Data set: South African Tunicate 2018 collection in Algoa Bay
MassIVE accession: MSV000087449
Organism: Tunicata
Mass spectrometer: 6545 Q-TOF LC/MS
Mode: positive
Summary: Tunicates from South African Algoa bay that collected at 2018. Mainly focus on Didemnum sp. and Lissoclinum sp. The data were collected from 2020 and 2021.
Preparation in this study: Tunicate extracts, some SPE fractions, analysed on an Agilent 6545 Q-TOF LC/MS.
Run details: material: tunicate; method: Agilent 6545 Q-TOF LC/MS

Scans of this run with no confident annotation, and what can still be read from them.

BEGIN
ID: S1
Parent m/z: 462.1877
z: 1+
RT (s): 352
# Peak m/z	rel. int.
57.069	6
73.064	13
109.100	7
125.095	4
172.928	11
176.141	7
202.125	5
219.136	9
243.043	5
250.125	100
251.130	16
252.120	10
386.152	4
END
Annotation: Ion formula probably C25H29NNaO6+. This scan alone may not settle the call. Much of the strong signal is not assigned to this ion.

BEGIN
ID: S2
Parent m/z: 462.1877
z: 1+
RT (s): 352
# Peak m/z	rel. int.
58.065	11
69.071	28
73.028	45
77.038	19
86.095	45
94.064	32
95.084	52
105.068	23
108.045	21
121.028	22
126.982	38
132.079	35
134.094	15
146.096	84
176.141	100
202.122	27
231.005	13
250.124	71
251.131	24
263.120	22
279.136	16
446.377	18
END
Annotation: Ion formula probably C25H29NNaO6+. This scan alone may not settle the call.
Peaks: m/z 279.136 C17H20NaO2+ (C8H9NO4 lost); m/z 251.131 C17H17NO+•; m/z 202.122 C13H16NO+; m/z 176.141 C10H19NNa+; m/z 146.096 C10H12N+; m/z 134.094 C7H13NNa+; m/z 132.079 C7H11NNa+; m/z 121.028 C7H5O2+; m/z 108.045 C6H6NO+; m/z 94.064 C6H8N+; m/z 86.095 C5H12N+; m/z 77.038 C6H5+; m/z 73.028 C3H5O2+; m/z 58.065 C3H8N+

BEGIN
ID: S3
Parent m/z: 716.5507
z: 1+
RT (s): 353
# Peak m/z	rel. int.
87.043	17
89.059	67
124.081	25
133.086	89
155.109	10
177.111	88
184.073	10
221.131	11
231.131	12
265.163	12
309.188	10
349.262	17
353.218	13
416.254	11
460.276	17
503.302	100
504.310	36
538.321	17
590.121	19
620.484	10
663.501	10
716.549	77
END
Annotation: Ion formula probably C36H78NO12+. This scan alone may not settle the call.

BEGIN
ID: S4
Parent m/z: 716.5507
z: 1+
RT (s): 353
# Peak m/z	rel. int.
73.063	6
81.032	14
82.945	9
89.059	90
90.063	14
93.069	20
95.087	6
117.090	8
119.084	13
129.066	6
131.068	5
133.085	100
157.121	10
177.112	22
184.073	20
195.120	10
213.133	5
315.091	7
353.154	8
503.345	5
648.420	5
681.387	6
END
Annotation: C36H78NO12+; most likely C36H74O12 as [M+NH4]+. No structure assigned.

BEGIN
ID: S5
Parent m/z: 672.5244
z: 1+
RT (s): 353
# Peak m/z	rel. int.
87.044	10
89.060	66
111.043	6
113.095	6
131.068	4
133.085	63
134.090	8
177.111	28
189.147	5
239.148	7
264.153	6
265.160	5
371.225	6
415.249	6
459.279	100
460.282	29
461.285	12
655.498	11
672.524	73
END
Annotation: C34H74NO11+; most likely C34H70O11 as [M+NH4]+. No structure assigned. Likely class: Organooxygen compounds.
Peaks: m/z 672.524 precursor; m/z 655.498 C34H71O11+ (NH3 lost); m/z 459.279 C20H43O11+; m/z 371.225 C16H35O9+; m/z 239.148 C10H23O6+; m/z 177.111 C8H17O4+; m/z 133.085 C6H13O3+; m/z 113.095 C7H13O+; m/z 111.043 C6H7O2+; m/z 89.060 C4H9O2+; m/z 87.044 C4H7O2+
Possible structures for C34H70O11 [M+NH4]+ (probability): CCCCCCCCCCCCCCOCCOCCOCCOCCOCCOCCOCCOCCOCCOCCO, p=0.28; CCCCCCCCCCCCC(C)OCCOCCOCCOCCOCCOCCOCCOCCOCCOCCO (in silico), p=0.05; none of these, p=0.67

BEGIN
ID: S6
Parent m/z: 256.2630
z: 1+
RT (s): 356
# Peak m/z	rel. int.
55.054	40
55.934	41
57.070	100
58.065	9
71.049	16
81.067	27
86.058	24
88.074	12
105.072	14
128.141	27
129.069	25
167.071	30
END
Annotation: The ion is C16H34NO+.

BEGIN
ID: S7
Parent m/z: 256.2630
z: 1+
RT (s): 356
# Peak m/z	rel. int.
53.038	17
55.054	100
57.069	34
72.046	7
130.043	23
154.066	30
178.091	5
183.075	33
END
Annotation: Ion formula probably C16H34NO+.
Peaks: m/z 57.069 C4H9+ (C12H25NO lost); m/z 55.054 C4H7+; m/z 53.038 C4H5+

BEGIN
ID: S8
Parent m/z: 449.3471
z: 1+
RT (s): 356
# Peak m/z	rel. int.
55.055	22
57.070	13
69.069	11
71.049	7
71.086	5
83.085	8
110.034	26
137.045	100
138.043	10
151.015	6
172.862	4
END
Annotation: Low-mass fragments fit 83.085 C6H11+, 57.070 C4H9+, 55.055 C4H7+.

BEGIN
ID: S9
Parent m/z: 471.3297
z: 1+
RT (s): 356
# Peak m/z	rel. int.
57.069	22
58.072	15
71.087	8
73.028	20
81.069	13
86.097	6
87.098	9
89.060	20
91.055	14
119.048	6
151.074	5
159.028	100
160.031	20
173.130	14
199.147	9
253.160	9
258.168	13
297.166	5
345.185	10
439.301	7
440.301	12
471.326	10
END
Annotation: Ion formula probably C30H49P2+. This scan alone may not settle the call. Much of the strong signal is not assigned to this ion.

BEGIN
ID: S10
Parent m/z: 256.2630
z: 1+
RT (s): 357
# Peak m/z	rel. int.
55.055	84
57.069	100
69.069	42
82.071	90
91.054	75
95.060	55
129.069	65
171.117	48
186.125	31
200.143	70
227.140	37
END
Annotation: The ion is C16H34NO+. This scan alone may not settle the call.

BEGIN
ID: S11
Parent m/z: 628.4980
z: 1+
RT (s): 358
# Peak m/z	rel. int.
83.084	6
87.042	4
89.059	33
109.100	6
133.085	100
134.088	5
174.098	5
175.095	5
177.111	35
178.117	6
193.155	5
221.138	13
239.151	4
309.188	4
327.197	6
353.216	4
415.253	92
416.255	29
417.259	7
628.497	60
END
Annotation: C32H70NO10+; most likely C32H66O10 as [M+NH4]+. No structure assigned. Likely class: Organooxygen compounds.
Peaks: m/z 628.497 precursor; m/z 415.253 C18H39O10+; m/z 221.138 C10H21O5+; m/z 177.111 C8H17O4+; m/z 133.085 C6H13O3+; m/z 89.059 C4H9O2+
Possible structures for C32H66O10 [M+NH4]+ (probability): CCCCCCCCCCCCCCOCCOCCOCCOCCOCCOCCOCCOCCOCCO, p=0.28; CCCCCCCCCCCCC(C)OCCOCCOCCOCCOCCOCCOCCOCCOCCO (in silico), p=0.04; none of these, p=0.68

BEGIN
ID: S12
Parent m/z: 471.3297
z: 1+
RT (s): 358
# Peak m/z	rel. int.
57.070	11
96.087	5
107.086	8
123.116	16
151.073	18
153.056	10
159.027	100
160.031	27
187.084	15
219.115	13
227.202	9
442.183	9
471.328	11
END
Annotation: Ion formula probably C30H49P2+. This scan alone may not settle the call. Much of the strong signal is not assigned to this ion.

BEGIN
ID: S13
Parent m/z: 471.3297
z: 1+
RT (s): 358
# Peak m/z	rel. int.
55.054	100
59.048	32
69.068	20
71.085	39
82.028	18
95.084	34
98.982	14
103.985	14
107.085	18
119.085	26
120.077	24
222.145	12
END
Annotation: Ion formula probably C30H49P2+.

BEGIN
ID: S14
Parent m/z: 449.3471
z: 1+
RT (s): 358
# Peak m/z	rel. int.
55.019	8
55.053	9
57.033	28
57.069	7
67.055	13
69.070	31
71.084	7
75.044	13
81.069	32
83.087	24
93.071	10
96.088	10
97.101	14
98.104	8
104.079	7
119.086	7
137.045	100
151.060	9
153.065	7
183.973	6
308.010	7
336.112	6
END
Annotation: Ion formula probably C24H49O7+.
Peaks: m/z 151.060 C5H11O5+; m/z 137.045 C4H9O5+; m/z 119.086 C9H11+; m/z 97.101 C7H13+; m/z 81.069 C6H9+; m/z 75.044 C3H7O2+; m/z 69.070 C5H9+; m/z 67.055 C5H7+; m/z 57.069 C4H9+; m/z 57.033 C3H5O+
Possible structures for C24H48O7 [M+H]+ (probability): [(2S,3R,4R,5R)-2,3,4,5,6-pentahydroxyhexyl] octadecanoate, CCCCCCCCCCCCCCCCCC(=O)OCC(O)C(O)C(O)C(O)CO, p=0.04; CCCCCCCCCCCCCCCCCC(=O)OCC(O)C(O)OCC(O)CO, p=0.04; 2,3-dihydroxypropyl 2-(2,3-dihydroxypropoxy)octadecanoate, CCCCCCCCCCCCCCCCC(OCC(O)CO)C(=O)OCC(O)CO, p=0.03; none of these, p=0.89

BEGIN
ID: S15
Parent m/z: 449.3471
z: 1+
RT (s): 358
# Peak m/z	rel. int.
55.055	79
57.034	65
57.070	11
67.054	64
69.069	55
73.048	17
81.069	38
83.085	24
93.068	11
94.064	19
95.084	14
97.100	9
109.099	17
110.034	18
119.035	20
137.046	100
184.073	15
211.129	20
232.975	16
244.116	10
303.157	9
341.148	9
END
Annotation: Ion formula probably C24H49O7+.
Peaks: m/z 184.073 C9H12O4+•; m/z 83.085 C6H11+; m/z 81.069 C6H9+; m/z 69.069 C5H9+; m/z 67.054 C5H7+; m/z 57.070 C4H9+; m/z 57.034 C3H5O+; m/z 55.055 C4H7+
